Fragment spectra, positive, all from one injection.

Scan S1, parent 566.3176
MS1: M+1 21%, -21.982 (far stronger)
++++, > 60 % at m/z 104.1073 [C5H14NO+] 507.2500 [C25H41NaO7P+].
+++, 25–60 % at m/z 146.9823 [C2H5NaO4P+].
++, 5–25 % at m/z 86.0966 [C5H12N+] 91.9497 383.2559.
Assignment: A weak lead: LPC 20:4, C28H50NO7P, [M+Na]+. Observed at 2.9 min. Energy setting: 27.5.

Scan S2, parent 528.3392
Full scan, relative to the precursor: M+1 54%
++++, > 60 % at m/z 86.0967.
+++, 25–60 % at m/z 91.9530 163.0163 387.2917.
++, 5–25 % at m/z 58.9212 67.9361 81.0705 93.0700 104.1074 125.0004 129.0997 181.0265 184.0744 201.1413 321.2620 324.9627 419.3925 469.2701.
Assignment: Precursor loses C3H9N to 469.2701. Fragments with one fitting formula: 104.1074 C5H14NO+, 93.0700 C7H9+, 86.0967 C5H12N+, 81.0705 C6H9+. Observed at 2.9 min. Energy setting: 27.5.

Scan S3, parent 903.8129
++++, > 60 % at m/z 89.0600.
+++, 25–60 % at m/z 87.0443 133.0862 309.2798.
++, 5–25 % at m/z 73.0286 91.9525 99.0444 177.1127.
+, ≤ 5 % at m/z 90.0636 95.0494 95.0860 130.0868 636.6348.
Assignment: Fragments with one fitting formula: 89.0600 C4H9O2+, 87.0443 C4H7O2+, 73.0286 C3H5O2+. Possible markers: 89.0600 (polyethylene glycol unit). Observed at 2.9 min. Energy setting: 27.5.

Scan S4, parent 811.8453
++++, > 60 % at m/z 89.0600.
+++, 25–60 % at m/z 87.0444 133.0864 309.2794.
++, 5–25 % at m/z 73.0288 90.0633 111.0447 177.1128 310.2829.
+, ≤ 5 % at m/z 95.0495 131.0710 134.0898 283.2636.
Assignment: Fragments with one fitting formula: 89.0600 C4H9O2+, 87.0444 C4H7O2+, 73.0288 C3H5O2+. Possible markers: 89.0600 (polyethylene glycol unit). The spectrum may be mixed. Observed at 2.9 min. Energy setting: 27.5.

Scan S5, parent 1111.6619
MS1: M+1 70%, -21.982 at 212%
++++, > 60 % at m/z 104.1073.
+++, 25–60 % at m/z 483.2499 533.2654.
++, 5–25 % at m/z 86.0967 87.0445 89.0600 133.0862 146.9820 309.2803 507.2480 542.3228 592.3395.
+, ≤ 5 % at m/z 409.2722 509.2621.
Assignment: Fragments with one fitting formula: 104.1073 C5H14NO+, 89.0600 C4H9O2+, 87.0445 C4H7O2+, 86.0967 C5H12N+. Possible markers: 104.1073 (choline), 89.0600 (polyethylene glycol unit). Observed at 2.9 min. Energy setting: 27.5.

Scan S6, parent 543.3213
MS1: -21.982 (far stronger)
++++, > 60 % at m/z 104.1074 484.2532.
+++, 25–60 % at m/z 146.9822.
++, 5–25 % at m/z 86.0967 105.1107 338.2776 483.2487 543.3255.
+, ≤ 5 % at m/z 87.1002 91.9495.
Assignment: Probably LPC 18:2, C26H50NO7P, as [M+Na]+. What was isolated is the M+1 isotope of that ion. Observed at 2.9 min. Energy setting: 27.5.

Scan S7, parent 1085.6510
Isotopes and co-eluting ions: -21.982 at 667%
++++, > 60 % at m/z 104.1073 [C5H14NO+].
+++, 25–60 % at m/z 483.2467.
++, 5–25 % at m/z 86.0967 [C5H12N+] 87.0447 [C4H7O2+] 89.0600 91.9527 146.9819 [C2H5NaO4P+] 167.0718 216.2483 459.2469 507.2506 518.3188 965.0692 1001.1415 1026.8157.
Assignment: A weak lead: LPC 19:3, C27H50NO7P, [2M+Na]+. Another ion of the same compound would help confirm this. Observed at 2.9 min. Energy setting: 27.5.

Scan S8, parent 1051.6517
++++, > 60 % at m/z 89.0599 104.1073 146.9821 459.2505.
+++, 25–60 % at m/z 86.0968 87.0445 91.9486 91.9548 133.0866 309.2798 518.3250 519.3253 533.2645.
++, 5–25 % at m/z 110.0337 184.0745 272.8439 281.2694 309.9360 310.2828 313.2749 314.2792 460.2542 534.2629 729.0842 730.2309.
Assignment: Fragments with one fitting formula: 104.1073 C5H14NO+, 89.0599 C4H9O2+, 87.0445 C4H7O2+, 86.0968 C5H12N+. Possible markers: 104.1073 (choline), 89.0599 (polyethylene glycol unit). The spectrum may be mixed. Observed at 2.9 min. Energy setting: 27.5.

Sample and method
Species: Mus musculus
Instrument: Thermo Q Exactive Orbitrap
Run details: material: blood plasma; medium: high-fat diet; treatment: vehicle; chromatography: Reversed phase; Thermo Acclaim C30 (150 x 2.1mm,3um); diet: HFD; sample source: Plasma
Title: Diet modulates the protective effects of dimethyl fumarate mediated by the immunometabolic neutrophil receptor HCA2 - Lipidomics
